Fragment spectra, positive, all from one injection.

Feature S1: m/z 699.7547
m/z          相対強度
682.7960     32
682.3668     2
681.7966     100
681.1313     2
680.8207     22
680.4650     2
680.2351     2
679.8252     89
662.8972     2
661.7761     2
Likely inorganic or metal-containing ion. Estimated probability 0.65. tR 295 s.

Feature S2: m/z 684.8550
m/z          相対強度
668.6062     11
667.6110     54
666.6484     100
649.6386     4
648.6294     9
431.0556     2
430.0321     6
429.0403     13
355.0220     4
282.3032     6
Likely inorganic or metal-containing ion. Estimated probability 0.65. tR 1068 s.

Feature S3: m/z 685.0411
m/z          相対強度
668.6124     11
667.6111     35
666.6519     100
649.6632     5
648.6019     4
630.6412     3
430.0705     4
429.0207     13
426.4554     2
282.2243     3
Likely inorganic or metal-containing ion. Estimated probability 0.80. tR 1084 s.

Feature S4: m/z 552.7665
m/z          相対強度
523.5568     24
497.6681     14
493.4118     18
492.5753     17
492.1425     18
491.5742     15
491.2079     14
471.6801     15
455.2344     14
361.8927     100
Likely inorganic or metal-containing ion. Estimated probability 0.65. tR 1091 s.

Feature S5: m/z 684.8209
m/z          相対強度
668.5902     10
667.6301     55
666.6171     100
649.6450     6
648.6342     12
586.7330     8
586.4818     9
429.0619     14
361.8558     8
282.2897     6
Likely inorganic or metal-containing ion. Estimated probability 0.65. tR 1093 s.

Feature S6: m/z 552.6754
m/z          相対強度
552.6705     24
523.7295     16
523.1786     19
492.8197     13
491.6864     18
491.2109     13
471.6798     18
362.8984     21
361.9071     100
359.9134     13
Likely inorganic or metal-containing ion. Estimated probability 0.65. tR 1099 s.

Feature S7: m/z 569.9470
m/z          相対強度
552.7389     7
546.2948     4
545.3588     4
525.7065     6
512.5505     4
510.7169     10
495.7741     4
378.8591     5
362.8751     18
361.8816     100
Likely inorganic or metal-containing ion. Estimated probability 0.65. tR 1116 s.

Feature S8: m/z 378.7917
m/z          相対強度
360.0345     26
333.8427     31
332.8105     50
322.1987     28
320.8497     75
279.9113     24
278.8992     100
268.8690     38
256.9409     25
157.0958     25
Likely inorganic or metal-containing ion. Estimated probability 0.65. tR 1126 s.

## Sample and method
Source: Fungi
Instrument: amaZon X
Preparation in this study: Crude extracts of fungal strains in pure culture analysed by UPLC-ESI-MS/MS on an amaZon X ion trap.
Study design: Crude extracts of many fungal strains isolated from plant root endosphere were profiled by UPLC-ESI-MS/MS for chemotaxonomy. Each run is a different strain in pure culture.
Run details: method: UPLC-ESI-MS/MS, amaZon X; setting: root endosphere isolate; material: crude extract of pure fungal culture
Dataset: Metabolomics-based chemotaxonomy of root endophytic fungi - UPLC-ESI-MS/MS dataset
